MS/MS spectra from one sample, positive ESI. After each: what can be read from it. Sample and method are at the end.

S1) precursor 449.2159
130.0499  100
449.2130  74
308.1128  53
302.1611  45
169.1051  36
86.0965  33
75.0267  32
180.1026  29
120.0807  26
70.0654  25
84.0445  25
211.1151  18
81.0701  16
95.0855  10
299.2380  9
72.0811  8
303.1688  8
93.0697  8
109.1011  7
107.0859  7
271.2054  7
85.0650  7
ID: Small ions: 130.0499 C5H8NO3+, 120.0807 C8H10N+, 109.1011 C8H13+, 107.0859 C8H11+, 95.0855 C7H11+, 93.0697 C7H9+, 86.0965 C5H12N+, 85.0650 C5H9O+, 84.0445 C4H6NO+, 81.0701 C6H9+, 72.0811 C4H10N+, 70.0654 C4H8N+. Possible markers: 120.0807 (phenylalanine immonium), 86.0965 (leucine or isoleucine immonium), 84.0445 (glutamate or glutamine fragment). Observed at 3.3 min.

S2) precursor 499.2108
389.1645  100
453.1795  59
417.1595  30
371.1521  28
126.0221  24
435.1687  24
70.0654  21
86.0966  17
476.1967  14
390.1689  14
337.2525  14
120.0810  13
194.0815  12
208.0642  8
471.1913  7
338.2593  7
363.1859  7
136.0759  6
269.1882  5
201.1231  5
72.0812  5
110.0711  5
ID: Small ions: 136.0759 C8H10NO+, 120.0810 C8H10N+, 86.0966 C5H12N+, 72.0812 C4H10N+, 70.0654 C4H8N+. Possible markers: 86.0966 (leucine or isoleucine immonium), 70.0654 (proline immonium). Observed at 3.3 min.

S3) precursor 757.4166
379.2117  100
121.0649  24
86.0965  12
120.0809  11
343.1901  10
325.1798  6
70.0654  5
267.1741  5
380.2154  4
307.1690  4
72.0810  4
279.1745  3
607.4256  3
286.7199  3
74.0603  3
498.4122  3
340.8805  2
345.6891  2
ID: Possibly a dimer of the ion at 379.2117. Small ions: 121.0649 C8H9O+, 120.0809 C8H10N+, 86.0965 C5H12N+, 70.0654 C4H8N+. Observed at 3.3 min.

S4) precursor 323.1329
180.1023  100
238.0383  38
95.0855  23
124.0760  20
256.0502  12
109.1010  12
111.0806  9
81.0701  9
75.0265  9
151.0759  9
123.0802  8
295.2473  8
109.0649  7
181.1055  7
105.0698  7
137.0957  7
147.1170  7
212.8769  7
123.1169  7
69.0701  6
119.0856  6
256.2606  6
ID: Small ions: 151.0759 C9H11O2+, 147.1170 C11H15+, 124.0760 C7H10NO+, 123.1169 C9H15+, 119.0856 C9H11+, 111.0806 C7H11O+, 109.1010 C8H13+, 109.0649 C7H9O+, 105.0698 C8H9+, 95.0855 C7H11+, 81.0701 C6H9+, 69.0701 C5H9+. Observed at 4.2 min.

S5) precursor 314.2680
114.1278  100
149.0599  19
243.1129  7
194.0269  6
81.0700  5 (C6H9+)
136.0759  5
95.0854  5 (C7H11+)
314.2673  5 (C18H36NO3+ precursor)
245.1271  5
67.0546  5 (C5H7+)
174.0913  4
269.1296  4
119.0857  4
109.1015  4
287.1414  3
148.0758  3
150.0910  3
177.0539  3
69.0704  3
124.1650  2
ID: Best ion formula, uncertain: C18H36NO3+. A better scan would help confirm this. Observed at 4.4 min.

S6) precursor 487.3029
487.3042  100 (C29H43O6+ precursor)
107.0857  33 (C8H11+)
145.1015  23 (C11H13+)
159.1170  13 (C12H15+)
157.1013  12 (C12H13+)
121.1013  12 (C9H13+)
109.1016  11 (C8H13+)
185.1324  11 (C14H17+)
149.0966  11 (C10H13O+)
173.1323  11 (C13H17+)
95.0856  11 (C7H11+)
81.0700  10 (C6H9+)
147.1165  10 (C11H15+)
133.1018  9 (C10H13+)
93.0699  9 (C7H9+)
135.1172  9 (C10H15+)
379.3027  8
119.0856  8 (C9H11+)
171.1173  8 (C13H15+)
215.1463  8
105.0703  7 (C8H9+)
201.1639  7 (C15H21+)
ID: Best ion formula, uncertain: C29H43O6+. A better scan would help confirm this. Observed at 4.5 min.

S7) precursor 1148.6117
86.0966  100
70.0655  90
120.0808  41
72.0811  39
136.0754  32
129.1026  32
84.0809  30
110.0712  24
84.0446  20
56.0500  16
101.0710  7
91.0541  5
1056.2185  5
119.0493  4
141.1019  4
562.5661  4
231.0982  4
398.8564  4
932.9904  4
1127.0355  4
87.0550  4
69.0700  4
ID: Small ions: 129.1026 C6H13N2O+, 120.0808 C8H10N+, 110.0712 C5H8N3+, 101.0710 C4H9N2O+, 91.0541 C7H7+, 86.0966 C5H12N+, 84.0809 C5H10N+, 84.0446 C4H6NO+, 72.0811 C4H10N+, 70.0655 C4H8N+, 56.0500 C3H6N+. Possible markers: 120.0808 (phenylalanine immonium), 110.0712 (histidine immonium), 86.0966 (leucine or isoleucine immonium). Observed at 4.5 min.

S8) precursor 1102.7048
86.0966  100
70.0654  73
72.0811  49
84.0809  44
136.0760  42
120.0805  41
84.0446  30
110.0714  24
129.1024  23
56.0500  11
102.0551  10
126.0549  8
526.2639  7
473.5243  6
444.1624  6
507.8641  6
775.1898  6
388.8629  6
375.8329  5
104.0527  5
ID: Small ions: 136.0760 C8H10NO+, 129.1024 C6H13N2O+, 126.0549 C6H8NO2+, 120.0805 C8H10N+, 110.0714 C5H8N3+, 102.0551 C4H8NO2+, 86.0966 C5H12N+, 84.0809 C5H10N+, 84.0446 C4H6NO+, 72.0811 C4H10N+, 70.0654 C4H8N+, 56.0500 C3H6N+. Possible markers: 136.0760 (tyrosine immonium), 120.0805 (phenylalanine immonium), 110.0714 (histidine immonium). Observed at 4.6 min.

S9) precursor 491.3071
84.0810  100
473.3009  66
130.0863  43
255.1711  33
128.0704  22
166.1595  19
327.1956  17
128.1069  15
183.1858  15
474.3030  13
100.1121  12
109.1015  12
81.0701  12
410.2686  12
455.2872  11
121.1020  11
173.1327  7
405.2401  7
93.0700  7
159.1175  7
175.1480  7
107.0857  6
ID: Neutral losses: 2 H2O to 455.2872. Small ions: 173.1327 C13H17+, 166.1595 C11H20N+, 159.1175 C12H15+, 130.0863 C6H12NO2+, 128.1069 C7H14NO+, 121.1020 C9H13+, 109.1015 C8H13+, 107.0857 C8H11+, 100.1121 C6H14N+, 93.0700 C7H9+, 84.0810 C5H10N+, 81.0701 C6H9+. Possible markers: 84.0810 (lysine or pipecolate immonium). Observed at 4.6 min.

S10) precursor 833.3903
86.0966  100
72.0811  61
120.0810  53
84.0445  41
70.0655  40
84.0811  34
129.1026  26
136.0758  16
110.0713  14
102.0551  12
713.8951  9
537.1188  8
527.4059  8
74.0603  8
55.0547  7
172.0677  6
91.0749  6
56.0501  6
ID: Small ions: 136.0758 C8H10NO+, 129.1026 C6H13N2O+, 120.0810 C8H10N+, 110.0713 C5H8N3+, 102.0551 C4H8NO2+, 91.0749 C4H11O2+, 86.0966 C5H12N+, 84.0811 C5H10N+, 84.0445 C4H6NO+, 74.0603 C3H8NO+, 72.0811 C4H10N+, 70.0655 C4H8N+, 56.0501 C3H6N+, 55.0547 C4H7+. Possible markers: 136.0758 (tyrosine immonium), 120.0810 (phenylalanine immonium), 86.0966 (leucine or isoleucine immonium). Observed at 5.0 min.

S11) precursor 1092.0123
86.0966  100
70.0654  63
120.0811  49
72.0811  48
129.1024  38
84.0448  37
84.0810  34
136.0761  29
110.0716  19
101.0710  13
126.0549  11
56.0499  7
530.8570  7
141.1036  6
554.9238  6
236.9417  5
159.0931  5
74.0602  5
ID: Small ions: 136.0761 C8H10NO+, 129.1024 C6H13N2O+, 126.0549 C6H8NO2+, 120.0811 C8H10N+, 110.0716 C5H8N3+, 101.0710 C4H9N2O+, 86.0966 C5H12N+, 84.0810 C5H10N+, 84.0448 C4H6NO+, 72.0811 C4H10N+, 70.0654 C4H8N+, 56.0499 C3H6N+. Possible markers: 136.0761 (tyrosine immonium), 120.0811 (phenylalanine immonium), 110.0716 (histidine immonium). Observed at 5.0 min.

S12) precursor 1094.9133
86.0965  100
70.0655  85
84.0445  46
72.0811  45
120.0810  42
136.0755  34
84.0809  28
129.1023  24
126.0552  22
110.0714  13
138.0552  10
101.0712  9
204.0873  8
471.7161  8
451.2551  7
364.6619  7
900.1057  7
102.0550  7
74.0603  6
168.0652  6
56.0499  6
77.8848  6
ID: Small ions: 138.0552 C7H8NO2+, 136.0755 C8H10NO+, 129.1023 C6H13N2O+, 126.0552 C6H8NO2+, 120.0810 C8H10N+, 110.0714 C5H8N3+, 102.0550 C4H8NO2+, 101.0712 C4H9N2O+, 86.0965 C5H12N+, 84.0809 C5H10N+, 84.0445 C4H6NO+, 74.0603 C3H8NO+, 72.0811 C4H10N+, 70.0655 C4H8N+, 56.0499 C3H6N+. Possible markers: 136.0755 (tyrosine immonium), 120.0810 (phenylalanine immonium), 86.0965 (leucine or isoleucine immonium). Observed at 5.4 min.

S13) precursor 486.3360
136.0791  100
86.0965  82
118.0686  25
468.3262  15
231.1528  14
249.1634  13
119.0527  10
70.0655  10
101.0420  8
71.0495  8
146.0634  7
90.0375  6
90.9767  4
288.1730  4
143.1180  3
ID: Tentative formulas, best first: C25H48N3O4S+ (91% of fragment height). Neutral losses: H2O to 468.3262. Small ions: 86.0965 C5H12N+, 71.0495 C4H7O+, 70.0655 C4H8N+. Possible markers: 86.0965 (leucine or isoleucine immonium). Observed at 6.1 min.

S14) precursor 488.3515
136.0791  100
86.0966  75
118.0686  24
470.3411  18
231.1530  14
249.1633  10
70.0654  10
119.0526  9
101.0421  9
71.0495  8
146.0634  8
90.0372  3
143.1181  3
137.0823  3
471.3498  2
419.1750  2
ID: Tentative formulas, best first: C25H50N3O4S+ (89% of fragment height). If right, neutral C25H49N3O4S, [M+H]+. Assuming C25H50N3O4S+: peaks explained: 470.3411 C25H48N3O3S+, 231.1530 C11H23N2OS+, 146.0634 C6H12NOS+, 136.0791 C5H14NOS+, 119.0526 C5H11OS+, 118.0686 C5H12NS+, 101.0421 C5H9S+, 86.0966 C5H12N+, 71.0495 C4H7O+, 70.0654 C4H8N+. Neutral losses: H2O to 470.3411. Observed at 6.4 min.

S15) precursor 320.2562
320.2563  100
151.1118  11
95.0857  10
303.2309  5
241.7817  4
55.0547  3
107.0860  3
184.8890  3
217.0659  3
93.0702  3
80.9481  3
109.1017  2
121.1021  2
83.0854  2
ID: Tentative formulas, best first: C18H35NNaO2+ (67% of fragment height). Neutral losses: NH3 to 303.2309. Small ions: 109.1017 C8H13+, 107.0860 C8H11+, 95.0857 C7H11+, 93.0702 C7H9+, 83.0854 C6H11+, 55.0547 C4H7+. Observed at 6.4 min.

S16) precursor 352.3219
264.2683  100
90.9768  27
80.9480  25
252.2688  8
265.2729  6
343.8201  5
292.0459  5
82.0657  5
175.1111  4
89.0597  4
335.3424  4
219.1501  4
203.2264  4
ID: Tentative formulas, best first: C22H42NO2+ (40% of fragment height). Observed at 7.3 min.
